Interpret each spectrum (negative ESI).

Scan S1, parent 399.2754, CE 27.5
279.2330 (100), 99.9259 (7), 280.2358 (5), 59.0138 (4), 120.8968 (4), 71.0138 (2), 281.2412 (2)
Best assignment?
A weak lead: MG 18:2, C21H38O4, [M+HCOO]-.
Peaks: 59.0138 C2H3O2- | 279.2330 C18H31O2-

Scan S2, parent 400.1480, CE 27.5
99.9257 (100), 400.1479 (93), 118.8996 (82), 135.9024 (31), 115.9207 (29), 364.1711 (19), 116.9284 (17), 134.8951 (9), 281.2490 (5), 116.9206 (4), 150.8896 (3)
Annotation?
Likely chromium adduct ion: CrC18H33O4Cl-.

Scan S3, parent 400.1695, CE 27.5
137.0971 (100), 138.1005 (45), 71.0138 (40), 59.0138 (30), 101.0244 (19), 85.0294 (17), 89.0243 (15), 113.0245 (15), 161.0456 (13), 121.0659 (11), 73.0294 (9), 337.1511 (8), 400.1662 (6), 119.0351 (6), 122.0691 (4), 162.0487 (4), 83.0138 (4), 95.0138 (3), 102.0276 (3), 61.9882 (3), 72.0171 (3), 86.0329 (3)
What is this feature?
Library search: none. Formula: undetermined. By mass alone: 161.0456 C6H9O5-, 137.0971 C9H13O-, 121.0659 C8H9O-, 119.0351 C4H7O4-, 113.0245 C5H5O3-, 101.0244 C4H5O3-, 89.0243 C3H5O3-, 85.0294 C4H5O2-, 73.0294 C3H5O2-, 71.0138 C3H3O2-, 59.0138 C2H3O2-.

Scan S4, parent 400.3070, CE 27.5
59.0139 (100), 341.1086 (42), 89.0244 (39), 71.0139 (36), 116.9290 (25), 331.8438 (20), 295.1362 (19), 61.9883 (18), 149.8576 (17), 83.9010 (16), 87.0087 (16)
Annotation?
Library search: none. Formula: undetermined. By mass alone: 89.0244 C3H5O3-, 87.0087 C3H3O3-, 71.0139 C3H3O2-, 59.0139 C2H3O2-.

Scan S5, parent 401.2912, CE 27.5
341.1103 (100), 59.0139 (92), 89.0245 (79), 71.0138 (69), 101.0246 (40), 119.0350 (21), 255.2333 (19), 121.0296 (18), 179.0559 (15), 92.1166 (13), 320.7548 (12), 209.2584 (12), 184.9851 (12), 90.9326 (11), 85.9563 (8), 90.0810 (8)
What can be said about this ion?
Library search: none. Formula: undetermined. Precursor loses C6H10O4 to 255.2333. By mass alone: 119.0350 C4H7O4-, 101.0246 C4H5O3-, 89.0245 C3H5O3-, 71.0138 C3H3O2-, 59.0139 C2H3O2-.

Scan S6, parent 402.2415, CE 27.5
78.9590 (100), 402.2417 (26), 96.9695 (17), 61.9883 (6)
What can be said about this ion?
A weak lead: FA 18:2 amide of ethanolamine phosphate, C20H38NO5P, [M-H]-.
Peaks: 78.9590 O3P- | 96.9695 H2O4P- | 402.2417 precursor

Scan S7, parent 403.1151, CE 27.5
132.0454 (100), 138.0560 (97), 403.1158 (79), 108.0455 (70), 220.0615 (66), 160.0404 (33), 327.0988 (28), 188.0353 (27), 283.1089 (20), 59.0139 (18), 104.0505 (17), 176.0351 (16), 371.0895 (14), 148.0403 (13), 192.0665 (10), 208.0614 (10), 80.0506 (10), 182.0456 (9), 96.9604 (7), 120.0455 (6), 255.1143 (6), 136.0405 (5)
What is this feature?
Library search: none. Tentative formulas, best first: C19H19N2O8- (score 0.41, explains 93%). Precursor loses CH4O to 371.0895. By mass alone: 138.0560 C7H8NO2-, 108.0455 C6H6NO-, 104.0505 C7H6N-, 80.0506 C5H6N-, 59.0139 C2H3O2-.

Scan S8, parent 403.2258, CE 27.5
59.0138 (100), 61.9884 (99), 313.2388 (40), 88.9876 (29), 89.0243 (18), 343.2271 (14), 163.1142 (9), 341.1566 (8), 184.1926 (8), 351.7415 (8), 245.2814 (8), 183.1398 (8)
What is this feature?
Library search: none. Formula: undetermined. By mass alone: 89.0243 C3H5O3-, 59.0138 C2H3O2-.

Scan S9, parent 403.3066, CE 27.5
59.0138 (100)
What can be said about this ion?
Ion formula probably C22H43O6-.
Peaks: 59.0138 C2H3O2-

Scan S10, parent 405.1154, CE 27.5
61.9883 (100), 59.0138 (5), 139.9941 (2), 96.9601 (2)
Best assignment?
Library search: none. Tentative formulas, best first: C15H21N2O11- (score 0.51, explains 77%); C18H22N4O3PS- (score 0.13, explains 86%).

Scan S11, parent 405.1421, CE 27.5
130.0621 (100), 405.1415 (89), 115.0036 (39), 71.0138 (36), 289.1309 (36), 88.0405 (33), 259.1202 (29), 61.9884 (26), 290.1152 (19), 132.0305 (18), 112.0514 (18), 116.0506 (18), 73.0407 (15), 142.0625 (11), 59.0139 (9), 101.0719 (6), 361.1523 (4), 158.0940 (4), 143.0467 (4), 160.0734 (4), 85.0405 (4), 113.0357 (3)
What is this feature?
Ion formula probably C18H21N4O7-.
Peaks: 59.0139 C2H3O2- | 71.0138 C3H3O2- | 73.0407 C2H5N2O- | 88.0405 C3H6NO2- | 101.0719 C4H9N2O- | 112.0514 C4H6N3O- | 115.0036 C4H3O4- | 116.0506 C8H6N- | 130.0621 C4H8N3O2- | 132.0305 C4H6NO4- | 142.0625 C5H8N3O2- | 259.1202 C13H15N4O2- | 289.1309 C14H17N4O3- | 361.1523 C17H21N4O5- | 405.1415 precursor

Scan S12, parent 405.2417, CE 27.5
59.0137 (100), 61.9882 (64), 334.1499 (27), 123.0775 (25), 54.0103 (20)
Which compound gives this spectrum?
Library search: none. Tentative formulas, best first: C19H37N2O5S- (score 0.12, explains 70%). By mass alone: 59.0137 C2H3O2-.

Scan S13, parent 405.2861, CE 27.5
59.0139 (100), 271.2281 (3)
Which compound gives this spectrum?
Ion formula C21H41O7-; adduct and structure open.
Peaks: 59.0139 C2H3O2-

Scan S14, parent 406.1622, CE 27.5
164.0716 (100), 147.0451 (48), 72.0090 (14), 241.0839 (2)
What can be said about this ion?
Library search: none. Tentative formulas, best first: C19H24N3O7- (score 0.89, explains 94%). Top candidate: [M-H]- of C19H25N3O7. If C19H24N3O7-: main product ions: 164.0716 C9H10NO2-, 147.0451 C9H7O2-, 72.0090 C2H2NO2-.

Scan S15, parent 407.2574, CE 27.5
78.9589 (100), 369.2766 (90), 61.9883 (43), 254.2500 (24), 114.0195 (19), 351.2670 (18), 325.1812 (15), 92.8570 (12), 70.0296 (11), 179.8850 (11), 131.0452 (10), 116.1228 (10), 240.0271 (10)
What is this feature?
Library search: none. Formula: undetermined. By mass alone: 114.0195 C4H4NO3-, 70.0296 C3H4NO-.

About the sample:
Source given for the study: Triticum aestivum
Mass spectrometer: Q Exactive
Data set: Reference metabolome of Triticum aestivum, several tissues, redundant spectra removed
